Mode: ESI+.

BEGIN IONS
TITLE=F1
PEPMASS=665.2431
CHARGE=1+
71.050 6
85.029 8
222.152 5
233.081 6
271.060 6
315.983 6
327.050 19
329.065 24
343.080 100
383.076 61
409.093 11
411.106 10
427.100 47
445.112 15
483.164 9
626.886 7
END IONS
Likely formula C32H40O15 ([M+H]+, ion C32H41O15+). RT = 393 s.
Annotated peaks: m/z 483.164 C26H27O9+; m/z 445.112 C22H21O10+; m/z 411.106 C22H19O8+; m/z 383.076 C20H15O8+; m/z 343.080 C18H15O7+; m/z 329.065 C17H13O7+; m/z 327.050 C17H11O7+; m/z 271.060 C15H11O5+; m/z 233.081 C13H13O4+; m/z 85.029 C4H5O2+; m/z 71.050 C4H7O+

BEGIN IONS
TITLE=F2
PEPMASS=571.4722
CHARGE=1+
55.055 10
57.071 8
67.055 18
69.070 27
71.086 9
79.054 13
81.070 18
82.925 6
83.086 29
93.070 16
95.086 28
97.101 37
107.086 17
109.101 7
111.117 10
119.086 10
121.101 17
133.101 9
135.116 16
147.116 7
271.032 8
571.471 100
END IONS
Ion formula probably C37H63O4+. RT = 393 s.
Annotated peaks: m/z 571.471 C37H63O4+ precursor; m/z 147.116 C11H15+; m/z 135.116 C10H15+; m/z 133.101 C10H13+; m/z 121.101 C9H13+; m/z 119.086 C9H11+; m/z 111.117 C8H15+; m/z 109.101 C8H13+; m/z 107.086 C8H11+; m/z 97.101 C7H13+; m/z 95.086 C7H11+; m/z 93.070 C7H9+; m/z 83.086 C6H11+; m/z 81.070 C6H9+; m/z 79.054 C6H7+; m/z 71.086 C5H11+; m/z 69.070 C5H9+; m/z 67.055 C5H7+; m/z 57.071 C4H9+; m/z 55.055 C4H7+

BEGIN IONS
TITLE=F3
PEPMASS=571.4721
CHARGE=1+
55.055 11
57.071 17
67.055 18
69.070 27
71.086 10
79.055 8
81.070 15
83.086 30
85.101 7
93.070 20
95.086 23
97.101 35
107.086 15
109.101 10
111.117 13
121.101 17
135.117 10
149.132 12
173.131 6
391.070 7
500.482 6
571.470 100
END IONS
Ion formula probably C37H63O4+. RT = 394 s.
Annotated peaks: m/z 571.470 C37H63O4+ precursor; m/z 149.132 C11H17+; m/z 135.117 C10H15+; m/z 121.101 C9H13+; m/z 111.117 C8H15+; m/z 109.101 C8H13+; m/z 107.086 C8H11+; m/z 97.101 C7H13+; m/z 95.086 C7H11+; m/z 93.070 C7H9+; m/z 85.101 C6H13+; m/z 83.086 C6H11+; m/z 81.070 C6H9+; m/z 79.055 C6H7+; m/z 71.086 C5H11+; m/z 69.070 C5H9+; m/z 67.055 C5H7+; m/z 57.071 C4H9+; m/z 55.055 C4H7+

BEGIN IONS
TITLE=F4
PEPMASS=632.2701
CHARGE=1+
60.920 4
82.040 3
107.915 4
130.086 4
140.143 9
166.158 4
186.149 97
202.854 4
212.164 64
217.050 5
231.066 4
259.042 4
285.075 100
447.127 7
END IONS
Tentative formulas, best first: C32H42NO12+ 0.53. Assuming C32H42NO12+: peaks explained: 447.127 C22H23O10+, 285.075 C16H13O5+, 217.050 C12H9O4+, 212.164 C12H22NO2+, 186.149 C10H20NO2+. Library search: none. RT = 394 s

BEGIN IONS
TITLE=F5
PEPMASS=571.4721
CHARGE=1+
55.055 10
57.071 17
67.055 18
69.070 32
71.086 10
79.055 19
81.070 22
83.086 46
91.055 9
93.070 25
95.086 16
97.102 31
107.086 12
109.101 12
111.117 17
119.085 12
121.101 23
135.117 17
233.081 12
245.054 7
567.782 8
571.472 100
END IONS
Ion formula probably C37H63O4+. RT = 394 s.
Annotated peaks: m/z 571.472 C37H63O4+ precursor; m/z 233.081 C13H13O4+; m/z 135.117 C10H15+; m/z 121.101 C9H13+; m/z 119.085 C9H11+; m/z 111.117 C8H15+; m/z 109.101 C8H13+; m/z 107.086 C8H11+; m/z 97.102 C7H13+; m/z 95.086 C7H11+; m/z 93.070 C7H9+; m/z 91.055 C7H7+; m/z 83.086 C6H11+; m/z 81.070 C6H9+; m/z 79.055 C6H7+; m/z 71.086 C5H11+; m/z 69.070 C5H9+; m/z 67.055 C5H7+; m/z 57.071 C4H9+; m/z 55.055 C4H7+

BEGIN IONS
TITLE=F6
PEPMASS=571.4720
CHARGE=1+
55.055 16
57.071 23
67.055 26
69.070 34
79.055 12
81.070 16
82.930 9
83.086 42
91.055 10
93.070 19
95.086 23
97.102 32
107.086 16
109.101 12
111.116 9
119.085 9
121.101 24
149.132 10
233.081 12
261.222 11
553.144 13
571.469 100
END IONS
Ion formula probably C37H63O4+. RT = 395 s.
Annotated peaks: m/z 571.469 C37H63O4+ precursor; m/z 261.222 C18H29O+; m/z 233.081 C13H13O4+; m/z 149.132 C11H17+; m/z 121.101 C9H13+; m/z 119.085 C9H11+; m/z 111.116 C8H15+; m/z 109.101 C8H13+; m/z 107.086 C8H11+; m/z 97.102 C7H13+; m/z 95.086 C7H11+; m/z 93.070 C7H9+; m/z 91.055 C7H7+; m/z 83.086 C6H11+; m/z 81.070 C6H9+; m/z 79.055 C6H7+; m/z 69.070 C5H9+; m/z 67.055 C5H7+; m/z 57.071 C4H9+; m/z 55.055 C4H7+

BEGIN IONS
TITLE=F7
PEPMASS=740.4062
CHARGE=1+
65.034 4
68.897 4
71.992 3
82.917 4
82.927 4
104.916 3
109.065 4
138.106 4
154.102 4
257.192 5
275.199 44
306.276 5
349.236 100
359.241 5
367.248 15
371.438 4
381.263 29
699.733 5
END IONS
Ion formula probably C34H62NO16+. RT = 396 s.
Annotated peaks: m/z 381.263 C22H37O5+; m/z 367.248 C21H35O5+; m/z 349.236 C21H33O4+; m/z 275.199 C18H27O2+; m/z 109.065 C7H9O+

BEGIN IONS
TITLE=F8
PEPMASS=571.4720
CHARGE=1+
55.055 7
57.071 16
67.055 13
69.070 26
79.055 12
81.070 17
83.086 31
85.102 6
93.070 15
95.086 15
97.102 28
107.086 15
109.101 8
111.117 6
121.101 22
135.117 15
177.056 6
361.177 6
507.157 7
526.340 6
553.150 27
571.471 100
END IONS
Ion formula probably C37H63O4+. RT = 396 s.
Annotated peaks: m/z 571.471 C37H63O4+ precursor; m/z 135.117 C10H15+; m/z 121.101 C9H13+; m/z 111.117 C8H15+; m/z 109.101 C8H13+; m/z 107.086 C8H11+; m/z 97.102 C7H13+; m/z 95.086 C7H11+; m/z 93.070 C7H9+; m/z 85.102 C6H13+; m/z 83.086 C6H11+; m/z 81.070 C6H9+; m/z 79.055 C6H7+; m/z 69.070 C5H9+; m/z 67.055 C5H7+; m/z 57.071 C4H9+; m/z 55.055 C4H7+

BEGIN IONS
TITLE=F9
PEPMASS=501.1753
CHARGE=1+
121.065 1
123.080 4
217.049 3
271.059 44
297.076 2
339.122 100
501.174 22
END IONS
Likely formula C26H28O10 ([M+H]+, ion C26H29O10+). RT = 396 s.
Annotated peaks: m/z 501.174 C26H29O10+ precursor; m/z 339.122 C20H19O5+; m/z 271.059 C15H11O5+; m/z 123.080 C8H11O+

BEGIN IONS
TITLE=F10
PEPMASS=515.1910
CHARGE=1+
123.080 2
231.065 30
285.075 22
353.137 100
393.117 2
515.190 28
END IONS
Ion formula probably C27H31O10+. Another ion of the same compound would help confirm this. RT = 396 s.
Annotated peaks: m/z 515.190 C27H31O10+ precursor; m/z 353.137 C21H21O5+; m/z 285.075 C16H13O5+; m/z 231.065 C13H11O4+

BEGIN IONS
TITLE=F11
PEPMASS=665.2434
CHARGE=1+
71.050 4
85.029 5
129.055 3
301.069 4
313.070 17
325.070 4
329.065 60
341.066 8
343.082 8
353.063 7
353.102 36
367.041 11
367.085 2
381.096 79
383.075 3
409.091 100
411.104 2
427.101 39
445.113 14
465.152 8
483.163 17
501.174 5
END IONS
Likely formula C32H40O15 ([M+H]+, ion C32H41O15+). RT = 397 s.
Annotated peaks: m/z 501.174 C26H29O10+; m/z 483.163 C26H27O9+; m/z 445.113 C22H21O10+; m/z 427.101 C22H19O9+; m/z 381.096 C21H17O7+; m/z 353.102 C20H17O6+; m/z 343.082 C18H15O7+; m/z 341.066 C18H13O7+; m/z 329.065 C17H13O7+; m/z 313.070 C17H13O6+; m/z 301.069 C16H13O6+; m/z 85.029 C4H5O2+

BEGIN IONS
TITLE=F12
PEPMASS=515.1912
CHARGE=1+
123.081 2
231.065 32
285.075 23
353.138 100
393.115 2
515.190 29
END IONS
Ion formula probably C27H31O10+. Another ion of the same compound would help confirm this. RT = 397 s.
Annotated peaks: m/z 515.190 C27H31O10+ precursor; m/z 353.138 C21H21O5+; m/z 285.075 C16H13O5+; m/z 231.065 C13H11O4+

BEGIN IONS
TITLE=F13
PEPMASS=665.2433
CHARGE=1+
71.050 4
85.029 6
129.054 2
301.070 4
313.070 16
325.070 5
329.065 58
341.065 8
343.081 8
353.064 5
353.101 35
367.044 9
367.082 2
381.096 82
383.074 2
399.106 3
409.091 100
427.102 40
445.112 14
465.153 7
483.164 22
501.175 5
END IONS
Likely formula C32H40O15 ([M+H]+, ion C32H41O15+). RT = 397 s.
Annotated peaks: m/z 501.175 C26H29O10+; m/z 483.164 C26H27O9+; m/z 445.112 C22H21O10+; m/z 427.102 C22H19O9+; m/z 381.096 C21H17O7+; m/z 353.101 C20H17O6+; m/z 343.081 C18H15O7+; m/z 341.065 C18H13O7+; m/z 329.065 C17H13O7+; m/z 325.070 C18H13O6+; m/z 313.070 C17H13O6+; m/z 301.070 C16H13O6+; m/z 85.029 C4H5O2+; m/z 71.050 C4H7O+

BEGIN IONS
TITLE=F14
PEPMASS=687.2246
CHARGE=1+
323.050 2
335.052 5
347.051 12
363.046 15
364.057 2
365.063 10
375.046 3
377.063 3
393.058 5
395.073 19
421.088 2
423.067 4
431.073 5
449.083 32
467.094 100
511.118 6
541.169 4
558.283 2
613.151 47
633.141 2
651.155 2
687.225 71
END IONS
Ion formula probably C32H40NaO15+. RT = 398 s.
Annotated peaks: m/z 687.225 C32H40NaO15+ precursor; m/z 613.151 C28H30NaO14+ (C4H10O lost); m/z 467.094 C22H20NaO10+; m/z 449.083 C22H18NaO9+; m/z 395.073 C19H16NaO8+; m/z 393.058 C19H14NaO8+; m/z 365.063 C18H14NaO7+; m/z 335.052 C17H12NaO6+

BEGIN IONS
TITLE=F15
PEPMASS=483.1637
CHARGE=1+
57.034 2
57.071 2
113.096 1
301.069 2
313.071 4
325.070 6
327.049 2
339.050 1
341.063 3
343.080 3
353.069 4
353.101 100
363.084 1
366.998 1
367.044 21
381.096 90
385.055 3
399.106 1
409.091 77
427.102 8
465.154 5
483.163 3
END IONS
Ion formula probably C26H27O9+. RT = 399 s.
Annotated peaks: m/z 483.163 C26H27O9+ precursor; m/z 465.154 C26H25O8+ (H2O lost); m/z 427.102 C22H19O9+ (C4H8 lost); m/z 409.091 C22H17O8+ (C4H10O lost); m/z 381.096 C21H17O7+; m/z 367.044 C19H11O8+; m/z 353.101 C20H17O6+; m/z 325.070 C18H13O6+

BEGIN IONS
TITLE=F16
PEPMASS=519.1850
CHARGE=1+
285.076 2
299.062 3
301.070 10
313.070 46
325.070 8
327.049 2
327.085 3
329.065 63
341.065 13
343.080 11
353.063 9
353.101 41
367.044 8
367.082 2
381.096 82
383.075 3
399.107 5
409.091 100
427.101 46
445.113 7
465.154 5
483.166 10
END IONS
Likely formula C26H30O11 ([M+H]+, ion C26H31O11+). Some main peaks are unassigned, so the spectrum may be mixed. RT = 399 s

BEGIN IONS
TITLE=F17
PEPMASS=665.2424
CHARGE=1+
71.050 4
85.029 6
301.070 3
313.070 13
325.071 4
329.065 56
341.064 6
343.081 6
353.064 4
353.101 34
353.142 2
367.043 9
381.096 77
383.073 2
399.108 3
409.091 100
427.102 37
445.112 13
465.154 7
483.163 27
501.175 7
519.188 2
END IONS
Likely formula C32H40O15 ([M+H]+, ion C32H41O15+). RT = 399 s.
Annotated peaks: m/z 501.175 C26H29O10+; m/z 483.163 C26H27O9+; m/z 445.112 C22H21O10+; m/z 427.102 C22H19O9+; m/z 381.096 C21H17O7+; m/z 353.101 C20H17O6+; m/z 343.081 C18H15O7+; m/z 329.065 C17H13O7+; m/z 313.070 C17H13O6+; m/z 85.029 C4H5O2+; m/z 71.050 C4H7O+

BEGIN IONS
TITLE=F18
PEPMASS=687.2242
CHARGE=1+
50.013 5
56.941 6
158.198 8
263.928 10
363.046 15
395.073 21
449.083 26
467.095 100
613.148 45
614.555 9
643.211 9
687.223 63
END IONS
Ion formula probably C32H40NaO15+. RT = 400 s.
Annotated peaks: m/z 687.223 C32H40NaO15+ precursor; m/z 467.095 C22H20NaO10+; m/z 449.083 C22H18NaO9+; m/z 395.073 C19H16NaO8+

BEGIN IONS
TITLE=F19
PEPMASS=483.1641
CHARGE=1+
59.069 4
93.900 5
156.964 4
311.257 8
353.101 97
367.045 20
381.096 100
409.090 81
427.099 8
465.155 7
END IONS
Ion formula probably C26H27O9+. RT = 400 s.
Annotated peaks: m/z 465.155 C26H25O8+ (H2O lost); m/z 409.090 C22H17O8+ (C4H10O lost); m/z 381.096 C21H17O7+; m/z 367.045 C19H11O8+; m/z 353.101 C20H17O6+

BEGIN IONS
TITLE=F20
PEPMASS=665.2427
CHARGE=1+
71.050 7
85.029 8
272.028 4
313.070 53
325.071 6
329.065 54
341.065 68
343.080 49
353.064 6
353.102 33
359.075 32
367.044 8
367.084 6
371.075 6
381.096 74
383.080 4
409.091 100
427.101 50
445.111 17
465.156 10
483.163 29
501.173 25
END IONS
Likely formula C32H40O15 ([M+H]+, ion C32H41O15+). RT = 401 s.
Annotated peaks: m/z 427.101 C22H19O9+; m/z 381.096 C21H17O7+; m/z 371.075 C19H15O8+; m/z 359.075 C18H15O8+; m/z 353.102 C20H17O6+; m/z 353.064 C19H13O7+; m/z 343.080 C18H15O7+; m/z 341.065 C18H13O7+; m/z 329.065 C17H13O7+; m/z 325.071 C18H13O6+; m/z 313.070 C17H13O6+; m/z 85.029 C4H5O2+; m/z 71.050 C4H7O+

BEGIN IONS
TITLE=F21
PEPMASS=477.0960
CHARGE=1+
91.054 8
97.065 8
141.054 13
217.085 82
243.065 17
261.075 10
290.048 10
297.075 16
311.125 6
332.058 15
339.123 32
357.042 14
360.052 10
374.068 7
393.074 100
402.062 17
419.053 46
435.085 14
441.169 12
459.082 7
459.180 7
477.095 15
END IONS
Precursor loses C2H2O to 435.085. Small ions: 97.065 C6H9O+, 91.054 C7H7+. Tentative formulas, best first: C21H21N2O9S+ 0.43. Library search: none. RT = 401 s

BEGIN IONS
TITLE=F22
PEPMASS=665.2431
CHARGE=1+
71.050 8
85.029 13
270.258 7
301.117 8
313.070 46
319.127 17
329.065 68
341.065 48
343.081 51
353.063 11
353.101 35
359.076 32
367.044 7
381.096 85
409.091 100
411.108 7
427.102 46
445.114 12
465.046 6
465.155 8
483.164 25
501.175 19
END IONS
Likely formula C32H40O15 ([M+H]+, ion C32H41O15+). RT = 402 s.
Annotated peaks: m/z 501.175 C26H29O10+; m/z 483.164 C26H27O9+; m/z 445.114 C22H21O10+; m/z 427.102 C22H19O9+; m/z 411.108 C22H19O8+; m/z 381.096 C21H17O7+; m/z 359.076 C18H15O8+; m/z 353.101 C20H17O6+; m/z 343.081 C18H15O7+; m/z 341.065 C18H13O7+; m/z 329.065 C17H13O7+; m/z 313.070 C17H13O6+; m/z 85.029 C4H5O2+; m/z 71.050 C4H7O+

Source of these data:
Organism or sample type: Senna alexandrina
MS platform: Orbitrap Fusion
Setting: botanical garden, adult live plants
Material: flower
Study: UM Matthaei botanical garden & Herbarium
